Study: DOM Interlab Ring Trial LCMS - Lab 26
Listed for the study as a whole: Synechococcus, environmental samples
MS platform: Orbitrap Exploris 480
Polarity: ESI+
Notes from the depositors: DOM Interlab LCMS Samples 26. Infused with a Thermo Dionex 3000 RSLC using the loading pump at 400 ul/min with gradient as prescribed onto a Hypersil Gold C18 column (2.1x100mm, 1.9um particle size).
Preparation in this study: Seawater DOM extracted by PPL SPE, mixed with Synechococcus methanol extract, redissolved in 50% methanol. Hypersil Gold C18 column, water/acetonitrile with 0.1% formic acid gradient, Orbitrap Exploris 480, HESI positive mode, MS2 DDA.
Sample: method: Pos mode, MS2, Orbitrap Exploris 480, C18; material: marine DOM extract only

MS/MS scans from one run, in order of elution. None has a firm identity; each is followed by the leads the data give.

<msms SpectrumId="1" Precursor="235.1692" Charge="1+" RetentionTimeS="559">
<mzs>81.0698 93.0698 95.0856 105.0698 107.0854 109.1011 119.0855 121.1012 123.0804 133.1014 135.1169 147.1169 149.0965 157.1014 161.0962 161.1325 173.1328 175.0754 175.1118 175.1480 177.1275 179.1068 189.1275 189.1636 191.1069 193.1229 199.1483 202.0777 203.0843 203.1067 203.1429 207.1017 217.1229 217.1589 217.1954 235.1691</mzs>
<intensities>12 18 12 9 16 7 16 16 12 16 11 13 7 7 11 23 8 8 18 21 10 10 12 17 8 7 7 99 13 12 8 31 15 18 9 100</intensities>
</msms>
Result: Ion C15H23O2+, likely [M+H]+ of C15H22O2; structure open. (p = 0.90).
Peaks: 81.0698 = C6H9+ (C9H14O2 lost); 93.0698 = C7H9+ (C8H14O2 lost); 95.0856 = C7H11+ (C8H12O2 lost); 105.0698 = C8H9+ (C7H14O2 lost); 107.0854 = C8H11+ (C7H12O2 lost); 109.1011 = C8H13+ (C7H10O2 lost); 119.0855 = C9H11+ (C6H12O2 lost); 121.1012 = C9H13+ (C6H10O2 lost); 123.0804 = C8H11O+ (C7H12O lost); 133.1014 = C10H13+ (C5H10O2 lost); 135.1169 = C10H15+ (C5H8O2 lost); 147.1169 = C11H15+ (C4H8O2 lost); 149.0965 = C10H13O+ (C5H10O lost); 157.1014 = C12H13+ (C3H10O2 lost); 161.0962 = C11H13O+ (C4H10O lost); 161.1325 = C12H17+ (C3H6O2 lost); 173.1328 = C13H17+ (C2H6O2 lost); 175.1118 = C12H15O+ (C3H8O lost); 175.1480 = C13H19+ (C2H4O2 lost); 177.1275 = C12H17O+ (C3H6O lost); 179.1068 = C11H15O2+ (C4H8 lost); 189.1275 = C13H17O+ (C2H6O lost); 189.1636 = C14H21+ (CH2O2 lost); 191.1069 = C12H15O2+ (C3H8 lost); 193.1229 = C12H17O2+ (C3H6 lost); 199.1483 = C15H19+ (2 H2O lost); 203.1429 = C14H19O+ (CH4O lost); 217.1589 = C15H21O+ (H2O lost); 235.1691 = precursor

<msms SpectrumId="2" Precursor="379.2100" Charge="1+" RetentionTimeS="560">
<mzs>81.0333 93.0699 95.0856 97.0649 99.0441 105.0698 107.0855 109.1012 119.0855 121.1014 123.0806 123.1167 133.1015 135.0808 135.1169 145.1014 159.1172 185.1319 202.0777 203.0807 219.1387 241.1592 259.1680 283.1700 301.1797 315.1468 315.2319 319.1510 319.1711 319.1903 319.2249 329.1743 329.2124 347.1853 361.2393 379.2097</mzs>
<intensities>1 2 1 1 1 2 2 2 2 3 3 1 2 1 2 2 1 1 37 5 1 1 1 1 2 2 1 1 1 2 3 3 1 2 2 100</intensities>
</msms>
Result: Tentative composition C19H32NaO6+. Another ion of the same compound would help confirm this.

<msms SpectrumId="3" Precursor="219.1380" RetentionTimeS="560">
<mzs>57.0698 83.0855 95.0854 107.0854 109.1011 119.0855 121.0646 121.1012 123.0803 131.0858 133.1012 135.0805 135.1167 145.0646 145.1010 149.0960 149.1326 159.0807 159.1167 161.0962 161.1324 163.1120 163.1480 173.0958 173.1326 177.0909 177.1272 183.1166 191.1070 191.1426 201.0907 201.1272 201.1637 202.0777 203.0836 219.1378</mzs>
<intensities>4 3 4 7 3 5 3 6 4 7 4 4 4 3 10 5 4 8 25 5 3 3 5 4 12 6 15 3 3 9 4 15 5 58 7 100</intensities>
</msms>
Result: The ion is C14H19O2+. (p = 1.00).
Peaks: 57.0698 = C4H9+ (C10H10O2 lost); 83.0855 = C6H11+ (C8H8O2 lost); 95.0854 = C7H11+ (C7H8O2 lost); 107.0854 = C8H11+ (C6H8O2 lost); 109.1011 = C8H13+ (C6H6O2 lost); 119.0855 = C9H11+ (C5H8O2 lost); 121.0646 = C8H9O+ (C6H10O lost); 121.1012 = C9H13+ (C5H6O2 lost); 123.0803 = C8H11O+ (C6H8O lost); 131.0858 = C10H11+ (C4H8O2 lost); 133.1012 = C10H13+ (C4H6O2 lost); 135.0805 = C9H11O+ (C5H8O lost); 135.1167 = C10H15+ (C4H4O2 lost); 145.0646 = C10H9O+ (C4H10O lost); 145.1010 = C11H13+ (C3H6O2 lost); 149.0960 = C10H13O+ (C4H6O lost); 149.1326 = C11H17+ (C3H2O2 lost); 159.0807 = C11H11O+ (C3H8O lost); 159.1167 = C12H15+ (C2H4O2 lost); 161.0962 = C11H13O+ (C3H6O lost); 161.1324 = C12H17+ (C2H2O2 lost); 163.1120 = C11H15O+ (C3H4O lost); 163.1480 = C12H19+ (C2O2 lost); 173.0958 = C12H13O+ (C2H6O lost); 173.1326 = C13H17+ (CH2O2 lost); 177.0909 = C11H13O2+ (C3H6 lost); 177.1272 = C12H17O+ (C2H2O lost); 183.1166 = C14H15+ (2 H2O lost); 191.1070 = C12H15O2+ (C2H4 lost); 191.1426 = C13H19O+ (CO lost); 201.1272 = C14H17O+ (H2O lost); 219.1378 = precursor

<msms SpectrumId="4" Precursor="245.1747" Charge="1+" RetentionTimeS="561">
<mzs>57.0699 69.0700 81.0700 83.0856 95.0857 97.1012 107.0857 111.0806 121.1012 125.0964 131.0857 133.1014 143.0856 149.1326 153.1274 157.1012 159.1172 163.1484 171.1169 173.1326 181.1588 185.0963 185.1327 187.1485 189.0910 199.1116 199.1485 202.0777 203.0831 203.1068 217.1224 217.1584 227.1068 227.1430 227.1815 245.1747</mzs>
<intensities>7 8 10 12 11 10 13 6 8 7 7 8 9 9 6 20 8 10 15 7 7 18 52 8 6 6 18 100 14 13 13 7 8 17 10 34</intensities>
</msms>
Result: Tentative composition C13H25O4+. This spectrum alone may not be enough to confirm it.

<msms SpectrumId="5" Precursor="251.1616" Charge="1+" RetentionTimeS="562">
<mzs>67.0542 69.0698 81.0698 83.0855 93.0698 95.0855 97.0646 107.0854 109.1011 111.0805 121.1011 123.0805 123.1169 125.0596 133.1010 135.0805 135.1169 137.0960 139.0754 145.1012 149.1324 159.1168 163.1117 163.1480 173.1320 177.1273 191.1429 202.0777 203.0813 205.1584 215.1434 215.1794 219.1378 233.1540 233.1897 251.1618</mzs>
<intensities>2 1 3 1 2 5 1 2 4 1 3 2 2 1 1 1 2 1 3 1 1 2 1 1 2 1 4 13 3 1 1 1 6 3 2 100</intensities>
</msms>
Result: Ion C13H24NaO3+, likely [M+Na]+ of C13H24O3; structure open. Another ion of the same compound would help confirm this. (p = 0.83).
Peaks: 67.0542 = C5H7+ (C8H17NaO3 lost); 69.0698 = C5H9+ (C8H15NaO3 lost); 81.0698 = C6H9+ (C7H15NaO3 lost); 83.0855 = C6H11+ (C7H13NaO3 lost); 93.0698 = C7H9+ (C6H15NaO3 lost); 95.0855 = C7H11+ (C6H13NaO3 lost); 97.0646 = C6H9O+ (C7H15NaO2 lost); 107.0854 = C8H11+ (C5H13NaO3 lost); 109.1011 = C8H13+ (C5H11NaO3 lost); 111.0805 = C7H11O+ (C6H13NaO2 lost); 121.1011 = C9H13+ (C4H11NaO3 lost); 123.0805 = C8H11O+ (C5H13NaO2 lost); 123.1169 = C9H15+ (C4H9NaO3 lost); 125.0596 = C7H9O2+ (C6H15NaO lost); 133.1010 = C10H13+ (C3H11NaO3 lost); 135.0805 = C9H11O+ (C4H13NaO2 lost); 135.1169 = C10H15+ (C3H9NaO3 lost); 137.0960 = C9H13O+ (C4H11NaO2 lost); 139.0754 = C8H11O2+ (C5H13NaO lost); 145.1012 = C11H13+ (C2H11NaO3 lost); 149.1324 = C11H17+ (C2H7NaO3 lost); 159.1168 = C12H15+ (CH9NaO3 lost); 163.1117 = C11H15O+ (C2H9NaO2 lost); 163.1480 = C12H19+ (CH5NaO3 lost); 173.1320 = C13H17+ (H7NaO3 lost); 177.1273 = C12H17O+ (CH7NaO2 lost); 191.1429 = C13H19O+ (H5NaO2 lost); 251.1618 = precursor

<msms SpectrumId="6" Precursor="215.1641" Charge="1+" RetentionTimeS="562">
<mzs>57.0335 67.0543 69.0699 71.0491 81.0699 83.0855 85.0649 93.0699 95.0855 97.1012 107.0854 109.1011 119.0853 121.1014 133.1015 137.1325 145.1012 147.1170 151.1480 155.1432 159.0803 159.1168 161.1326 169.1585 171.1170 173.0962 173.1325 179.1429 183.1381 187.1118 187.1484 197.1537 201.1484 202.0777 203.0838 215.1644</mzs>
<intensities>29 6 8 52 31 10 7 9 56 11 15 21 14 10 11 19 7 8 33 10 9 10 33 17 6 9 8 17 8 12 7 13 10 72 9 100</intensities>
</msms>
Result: Ion C12H23O3+, likely [M+H]+ of C12H22O3; structure open. (p = 0.95).
Peaks: 57.0335 = C3H5O+ (C9H18O2 lost); 67.0543 = C5H7+ (C7H16O3 lost); 69.0699 = C5H9+ (C7H14O3 lost); 71.0491 = C4H7O+ (C8H16O2 lost); 81.0699 = C6H9+ (C6H14O3 lost); 83.0855 = C6H11+ (C6H12O3 lost); 85.0649 = C5H9O+ (C7H14O2 lost); 93.0699 = C7H9+ (C5H14O3 lost); 95.0855 = C7H11+ (C5H12O3 lost); 97.1012 = C7H13+ (C5H10O3 lost); 107.0854 = C8H11+ (C4H12O3 lost); 109.1011 = C8H13+ (C4H10O3 lost); 119.0853 = C9H11+ (C3H12O3 lost); 121.1014 = C9H13+ (C3H10O3 lost); 133.1015 = C10H13+ (C2H10O3 lost); 137.1325 = C10H17+ (C2H6O3 lost); 145.1012 = C11H13+ (CH10O3 lost); 147.1170 = C11H15+ (CH8O3 lost); 151.1480 = C11H19+ (CH2O2 + H2O lost); 155.1432 = C10H19O+ (C2H4O2 lost); 161.1326 = C12H17+ (3 H2O lost); 169.1585 = C11H21O+ (CH2O2 lost); 179.1429 = C12H19O+ (2 H2O lost); 183.1381 = C11H19O2+ (CH4O lost); 197.1537 = C12H21O2+ (H2O lost); 201.1484 = C11H21O3+ (CH2 lost); 215.1644 = precursor
Chance of each structure for C12H22O3 [M+H]+: 10-oxododecanoic acid, CCC(=O)CCCCCCCCC(=O)O (0.11); none of these (0.89)

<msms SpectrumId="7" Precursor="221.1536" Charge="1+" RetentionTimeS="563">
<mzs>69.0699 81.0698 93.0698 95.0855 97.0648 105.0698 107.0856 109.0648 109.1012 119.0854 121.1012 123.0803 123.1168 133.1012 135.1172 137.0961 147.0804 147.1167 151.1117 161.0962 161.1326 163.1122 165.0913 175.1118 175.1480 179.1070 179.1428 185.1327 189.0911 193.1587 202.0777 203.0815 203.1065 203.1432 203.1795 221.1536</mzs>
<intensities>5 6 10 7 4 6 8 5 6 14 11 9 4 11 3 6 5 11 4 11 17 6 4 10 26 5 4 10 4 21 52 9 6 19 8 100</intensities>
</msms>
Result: The ion is C14H21O2+. (p = 1.00).
Peaks: 69.0699 = C5H9+ (C9H12O2 lost); 81.0698 = C6H9+ (C8H12O2 lost); 93.0698 = C7H9+ (C7H12O2 lost); 95.0855 = C7H11+ (C7H10O2 lost); 97.0648 = C6H9O+ (C8H12O lost); 105.0698 = C8H9+ (C6H12O2 lost); 107.0856 = C8H11+ (C6H10O2 lost); 109.0648 = C7H9O+ (C7H12O lost); 109.1012 = C8H13+ (C6H8O2 lost); 119.0854 = C9H11+ (C5H10O2 lost); 121.1012 = C9H13+ (C5H8O2 lost); 123.0803 = C8H11O+ (C6H10O lost); 123.1168 = C9H15+ (C5H6O2 lost); 133.1012 = C10H13+ (C4H8O2 lost); 135.1172 = C10H15+ (C4H6O2 lost); 137.0961 = C9H13O+ (C5H8O lost); 147.0804 = C10H11O+ (C4H10O lost); 147.1167 = C11H15+ (C3H6O2 lost); 151.1117 = C10H15O+ (C4H6O lost); 161.0962 = C11H13O+ (C3H8O lost); 161.1326 = C12H17+ (C2H4O2 lost); 163.1122 = C11H15O+ (C3H6O lost); 165.0913 = C10H13O2+ (C4H8 lost); 175.1118 = C12H15O+ (C2H6O lost); 175.1480 = C13H19+ (CH2O2 lost); 179.1070 = C11H15O2+ (C3H6 lost); 179.1428 = C12H19O+ (C2H2O lost); 185.1327 = C14H17+ (2 H2O lost); 193.1587 = C13H21O+ (CO lost); 203.1432 = C14H19O+ (H2O lost); 221.1536 = precursor

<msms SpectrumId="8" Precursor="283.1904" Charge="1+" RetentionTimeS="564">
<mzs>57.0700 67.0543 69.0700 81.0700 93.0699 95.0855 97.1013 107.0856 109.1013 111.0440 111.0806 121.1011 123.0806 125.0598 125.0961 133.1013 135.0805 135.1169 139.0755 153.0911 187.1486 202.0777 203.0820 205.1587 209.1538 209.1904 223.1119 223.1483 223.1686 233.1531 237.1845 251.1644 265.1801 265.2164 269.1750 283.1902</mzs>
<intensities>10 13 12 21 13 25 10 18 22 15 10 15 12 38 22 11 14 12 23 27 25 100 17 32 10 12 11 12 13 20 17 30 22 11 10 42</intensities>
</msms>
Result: The ion is C16H27O4+. (p = 1.00).
Peaks: 57.0700 = C4H9+; 67.0543 = C5H7+; 69.0700 = C5H9+; 81.0700 = C6H9+; 93.0699 = C7H9+ (C9H18O4 lost); 95.0855 = C7H11+ (C9H16O4 lost); 97.1013 = C7H13+ (C9H14O4 lost); 107.0856 = C8H11+ (C8H16O4 lost); 109.1013 = C8H13+ (C8H14O4 lost); 111.0440 = C6H7O2+ (C10H20O2 lost); 111.0806 = C7H11O+ (C9H16O3 lost); 121.1011 = C9H13+ (C7H14O4 lost); 123.0806 = C8H11O+ (C8H16O3 lost); 125.0598 = C7H9O2+ (C9H18O2 lost); 125.0961 = C8H13O+ (C8H14O3 lost); 133.1013 = C10H13+ (C6H14O4 lost); 135.0805 = C9H11O+ (C7H16O3 lost); 135.1169 = C10H15+ (C6H12O4 lost); 139.0755 = C8H11O2+ (C8H16O2 lost); 153.0911 = C9H13O2+ (C7H14O2 lost); 187.1486 = C14H19+ (C2H8O4 lost); 205.1587 = C14H21O+ (C2H6O3 lost); 209.1538 = C13H21O2+ (C3H6O2 lost); 209.1904 = C14H25O+ (C2H2O3 lost); 223.1686 = C14H23O2+ (C2H4O2 lost); 233.1531 = C15H21O2+ (CH6O2 lost); 237.1845 = C15H25O2+ (CH2O2 lost); 251.1644 = C15H23O3+ (CH4O lost); 265.1801 = C16H25O3+ (H2O lost); 269.1750 = C15H25O4+ (CH2 lost); 283.1902 = precursor

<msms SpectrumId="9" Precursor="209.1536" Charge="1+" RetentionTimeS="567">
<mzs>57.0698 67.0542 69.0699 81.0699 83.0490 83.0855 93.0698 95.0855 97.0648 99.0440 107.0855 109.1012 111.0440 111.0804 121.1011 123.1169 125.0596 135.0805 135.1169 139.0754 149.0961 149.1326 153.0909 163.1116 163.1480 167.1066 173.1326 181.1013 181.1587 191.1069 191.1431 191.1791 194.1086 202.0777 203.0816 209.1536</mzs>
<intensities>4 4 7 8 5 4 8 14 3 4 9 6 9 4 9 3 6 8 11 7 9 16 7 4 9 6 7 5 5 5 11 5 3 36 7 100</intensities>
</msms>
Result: Ion C13H21O2+, likely [M+H]+ of C13H20O2; structure open. (p = 0.87).
Peaks: 57.0698 = C4H9+ (C9H12O2 lost); 67.0542 = C5H7+ (C8H14O2 lost); 69.0699 = C5H9+ (C8H12O2 lost); 81.0699 = C6H9+ (C7H12O2 lost); 83.0490 = C5H7O+ (C8H14O lost); 83.0855 = C6H11+ (C7H10O2 lost); 93.0698 = C7H9+ (C6H12O2 lost); 95.0855 = C7H11+ (C6H10O2 lost); 97.0648 = C6H9O+ (C7H12O lost); 99.0440 = C5H7O2+ (C8H14 lost); 107.0855 = C8H11+ (C5H10O2 lost); 109.1012 = C8H13+ (C5H8O2 lost); 111.0440 = C6H7O2+ (C7H14 lost); 111.0804 = C7H11O+ (C6H10O lost); 121.1011 = C9H13+ (C4H8O2 lost); 123.1169 = C9H15+ (C4H6O2 lost); 125.0596 = C7H9O2+ (C6H12 lost); 135.0805 = C9H11O+ (C4H10O lost); 135.1169 = C10H15+ (C3H6O2 lost); 139.0754 = C8H11O2+ (C5H10 lost); 149.0961 = C10H13O+ (C3H8O lost); 149.1326 = C11H17+ (C2H4O2 lost); 153.0909 = C9H13O2+ (C4H8 lost); 163.1116 = C11H15O+ (C2H6O lost); 163.1480 = C12H19+ (CH2O2 lost); 167.1066 = C10H15O2+ (C3H6 lost); 173.1326 = C13H17+ (2 H2O lost); 181.1587 = C12H21O+ (CO lost); 191.1431 = C13H19O+ (H2O lost); 209.1536 = precursor

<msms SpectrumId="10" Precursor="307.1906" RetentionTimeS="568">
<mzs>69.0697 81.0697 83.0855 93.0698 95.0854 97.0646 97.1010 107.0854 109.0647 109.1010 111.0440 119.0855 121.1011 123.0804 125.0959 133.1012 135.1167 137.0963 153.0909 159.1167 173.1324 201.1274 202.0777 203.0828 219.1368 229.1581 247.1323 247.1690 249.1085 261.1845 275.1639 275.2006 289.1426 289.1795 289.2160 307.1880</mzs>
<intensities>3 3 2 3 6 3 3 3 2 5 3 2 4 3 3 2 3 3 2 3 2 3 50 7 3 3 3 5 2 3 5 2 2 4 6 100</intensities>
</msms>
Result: Neutral losses: CH4O to 275.1639. Small ions: 159.1167 C12H15+, 137.0963 C9H13O+, 135.1167 C10H15+, 125.0959 C8H13O+, 123.0804 C8H11O+, 121.1011 C9H13+, 111.0440 C6H7O2+, 109.1010 C8H13+, 107.0854 C8H11+, 97.1010 C7H13+, 97.0646 C6H9O+, 95.0854 C7H11+, 93.0698 C7H9+, 81.0697 C6H9+, 69.0697 C5H9+.

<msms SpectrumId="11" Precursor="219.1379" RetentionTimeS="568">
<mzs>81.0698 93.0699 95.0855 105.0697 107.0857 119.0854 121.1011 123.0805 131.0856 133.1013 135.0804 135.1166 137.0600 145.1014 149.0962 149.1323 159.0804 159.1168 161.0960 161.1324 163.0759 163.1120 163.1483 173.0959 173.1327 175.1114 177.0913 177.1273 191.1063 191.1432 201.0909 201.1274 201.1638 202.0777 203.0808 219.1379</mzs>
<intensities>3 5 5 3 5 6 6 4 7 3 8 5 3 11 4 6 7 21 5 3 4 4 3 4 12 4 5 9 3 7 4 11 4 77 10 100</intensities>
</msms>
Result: The ion is C14H19O2+.

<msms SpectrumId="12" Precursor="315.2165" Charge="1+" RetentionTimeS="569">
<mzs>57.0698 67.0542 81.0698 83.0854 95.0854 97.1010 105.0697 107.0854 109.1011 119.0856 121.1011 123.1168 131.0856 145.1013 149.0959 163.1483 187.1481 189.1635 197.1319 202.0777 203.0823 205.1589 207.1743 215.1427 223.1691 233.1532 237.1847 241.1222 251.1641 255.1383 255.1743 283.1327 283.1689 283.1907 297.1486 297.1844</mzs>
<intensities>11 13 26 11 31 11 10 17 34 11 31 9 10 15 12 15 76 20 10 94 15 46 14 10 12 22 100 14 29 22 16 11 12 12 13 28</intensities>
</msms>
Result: Ion C17H31O5+, likely [M+H]+ of C17H30O5; structure open. A better scan would help confirm this. (p = 0.91).
Peaks: 57.0698 = C4H9+; 67.0542 = C5H7+; 81.0698 = C6H9+; 83.0854 = C6H11+; 95.0854 = C7H11+; 97.1010 = C7H13+; 105.0697 = C8H9+; 107.0854 = C8H11+; 109.1011 = C8H13+; 119.0856 = C9H11+ (C8H20O5 lost); 121.1011 = C9H13+ (C8H18O5 lost); 123.1168 = C9H15+ (C8H16O5 lost); 131.0856 = C10H11+ (C7H20O5 lost); 145.1013 = C11H13+ (C6H18O5 lost); 149.0959 = C10H13O+ (C7H18O4 lost); 163.1483 = C12H19+ (C5H12O5 lost); 187.1481 = C14H19+ (C3H12O5 lost); 189.1635 = C14H21+ (C3H10O5 lost); 197.1319 = C15H17+ (C2H14O5 lost); 205.1589 = C14H21O+ (C3H10O4 lost); 207.1743 = C14H23O+ (C3H8O4 lost); 215.1427 = C15H19O+ (C2H12O4 lost); 223.1691 = C14H23O2+ (C3H8O3 lost); 233.1532 = C15H21O2+ (C2H10O3 lost); 237.1847 = C15H25O2+ (C2H6O3 lost); 251.1641 = C15H23O3+ (C2H8O2 lost); 283.1907 = C16H27O4+ (CH4O lost)

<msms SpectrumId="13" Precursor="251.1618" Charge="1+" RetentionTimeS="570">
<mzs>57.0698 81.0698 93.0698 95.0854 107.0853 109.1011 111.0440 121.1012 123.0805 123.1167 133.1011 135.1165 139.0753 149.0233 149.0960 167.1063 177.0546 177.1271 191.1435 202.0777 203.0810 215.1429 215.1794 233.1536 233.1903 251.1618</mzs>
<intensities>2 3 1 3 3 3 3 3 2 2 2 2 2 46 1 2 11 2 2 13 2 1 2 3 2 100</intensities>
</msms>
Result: Tentative composition C13H24NaO3+.

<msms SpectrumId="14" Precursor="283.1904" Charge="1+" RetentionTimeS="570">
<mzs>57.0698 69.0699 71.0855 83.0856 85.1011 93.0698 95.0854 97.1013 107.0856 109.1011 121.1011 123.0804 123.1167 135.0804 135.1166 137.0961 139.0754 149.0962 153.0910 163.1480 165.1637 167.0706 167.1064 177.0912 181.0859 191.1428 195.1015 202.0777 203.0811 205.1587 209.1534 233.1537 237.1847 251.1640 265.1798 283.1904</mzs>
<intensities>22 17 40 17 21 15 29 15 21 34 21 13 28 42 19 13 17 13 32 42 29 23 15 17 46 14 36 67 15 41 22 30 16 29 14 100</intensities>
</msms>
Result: Ion C16H27O4+, likely [M+H]+ of C16H26O4; structure open. (p = 0.80).
Peaks: 57.0698 = C4H9+; 69.0699 = C5H9+; 71.0855 = C5H11+; 83.0856 = C6H11+; 85.1011 = C6H13+ (C10H14O4 lost); 93.0698 = C7H9+ (C9H18O4 lost); 95.0854 = C7H11+ (C9H16O4 lost); 97.1013 = C7H13+ (C9H14O4 lost); 107.0856 = C8H11+ (C8H16O4 lost); 109.1011 = C8H13+ (C8H14O4 lost); 121.1011 = C9H13+ (C7H14O4 lost); 123.0804 = C8H11O+ (C8H16O3 lost); 123.1167 = C9H15+ (C7H12O4 lost); 135.0804 = C9H11O+ (C7H16O3 lost); 135.1166 = C10H15+ (C6H12O4 lost); 137.0961 = C9H13O+ (C7H14O3 lost); 139.0754 = C8H11O2+ (C8H16O2 lost); 149.0962 = C10H13O+ (C6H14O3 lost); 153.0910 = C9H13O2+ (C7H14O2 lost); 163.1480 = C12H19+ (C4H8O4 lost); 165.1637 = C12H21+ (C4H6O4 lost); 167.0706 = C9H11O3+ (C7H16O lost); 167.1064 = C10H15O2+ (C6H12O2 lost); 181.0859 = C10H13O3+ (C6H14O lost); 191.1428 = C13H19O+ (C3H8O3 lost); 195.1015 = C11H15O3+ (C5H12O lost); 205.1587 = C14H21O+ (C2H6O3 lost); 209.1534 = C13H21O2+ (C3H6O2 lost); 233.1537 = C15H21O2+ (CH6O2 lost); 237.1847 = C15H25O2+ (CH2O2 lost); 251.1640 = C15H23O3+ (CH4O lost); 265.1798 = C16H25O3+ (H2O lost); 283.1904 = precursor

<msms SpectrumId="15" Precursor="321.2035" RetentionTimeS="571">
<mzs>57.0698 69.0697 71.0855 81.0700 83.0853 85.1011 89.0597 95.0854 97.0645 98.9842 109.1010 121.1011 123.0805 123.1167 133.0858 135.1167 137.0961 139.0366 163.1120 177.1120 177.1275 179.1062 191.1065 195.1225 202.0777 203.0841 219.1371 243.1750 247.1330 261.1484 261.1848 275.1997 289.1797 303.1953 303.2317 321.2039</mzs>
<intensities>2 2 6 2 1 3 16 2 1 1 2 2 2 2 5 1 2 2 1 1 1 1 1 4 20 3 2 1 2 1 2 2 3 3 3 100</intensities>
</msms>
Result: The ion is C17H30NaO4+. Another ion of the same compound would help confirm this. (p = 0.90).
Peaks: 57.0698 = C4H9+; 69.0697 = C5H9+; 71.0855 = C5H11+; 81.0700 = C6H9+; 83.0853 = C6H11+; 85.1011 = C6H13+; 95.0854 = C7H11+; 97.0645 = C6H9O+; 109.1010 = C8H13+; 121.1011 = C9H13+; 123.0805 = C8H11O+ (C9H19NaO3 lost); 123.1167 = C9H15+ (C8H15NaO4 lost); 135.1167 = C10H15+ (C7H15NaO4 lost); 137.0961 = C9H13O+ (C8H17NaO3 lost); 139.0366 = C5H8NaO3+ (C12H22O lost); 163.1120 = C11H15O+ (C6H15NaO3 lost); 177.1275 = C12H17O+ (C5H13NaO3 lost); 179.1062 = C11H15O2+ (C6H15NaO2 lost); 219.1371 = C14H19O2+ (C3H11NaO2 lost); 243.1750 = C17H23O+ (H7NaO3 lost); 261.1848 = C17H25O2+ (H5NaO2 lost); 321.2039 = precursor

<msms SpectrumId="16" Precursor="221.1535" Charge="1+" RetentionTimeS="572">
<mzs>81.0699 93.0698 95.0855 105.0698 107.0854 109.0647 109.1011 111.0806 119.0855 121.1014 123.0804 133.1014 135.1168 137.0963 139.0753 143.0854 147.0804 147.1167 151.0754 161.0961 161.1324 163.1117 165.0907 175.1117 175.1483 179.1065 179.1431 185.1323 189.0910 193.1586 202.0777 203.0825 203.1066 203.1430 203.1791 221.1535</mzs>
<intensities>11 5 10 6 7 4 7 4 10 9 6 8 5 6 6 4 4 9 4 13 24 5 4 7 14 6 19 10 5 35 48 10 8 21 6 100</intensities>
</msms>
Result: The ion is C14H21O2+. (p = 1.00).
Peaks: 81.0699 = C6H9+ (C8H12O2 lost); 93.0698 = C7H9+ (C7H12O2 lost); 95.0855 = C7H11+ (C7H10O2 lost); 105.0698 = C8H9+ (C6H12O2 lost); 107.0854 = C8H11+ (C6H10O2 lost); 109.0647 = C7H9O+ (C7H12O lost); 109.1011 = C8H13+ (C6H8O2 lost); 111.0806 = C7H11O+ (C7H10O lost); 119.0855 = C9H11+ (C5H10O2 lost); 121.1014 = C9H13+ (C5H8O2 lost); 123.0804 = C8H11O+ (C6H10O lost); 133.1014 = C10H13+ (C4H8O2 lost); 135.1168 = C10H15+ (C4H6O2 lost); 137.0963 = C9H13O+ (C5H8O lost); 139.0753 = C8H11O2+ (C6H10 lost); 143.0854 = C11H11+ (C3H10O2 lost); 147.0804 = C10H11O+ (C4H10O lost); 147.1167 = C11H15+ (C3H6O2 lost); 151.0754 = C9H11O2+ (C5H10 lost); 161.0961 = C11H13O+ (C3H8O lost); 161.1324 = C12H17+ (C2H4O2 lost); 163.1117 = C11H15O+ (C3H6O lost); 165.0907 = C10H13O2+ (C4H8 lost); 175.1117 = C12H15O+ (C2H6O lost); 175.1483 = C13H19+ (CH2O2 lost); 179.1065 = C11H15O2+ (C3H6 lost); 179.1431 = C12H19O+ (C2H2O lost); 185.1323 = C14H17+ (2 H2O lost); 193.1586 = C13H21O+ (CO lost); 203.1430 = C14H19O+ (H2O lost); 221.1535 = precursor
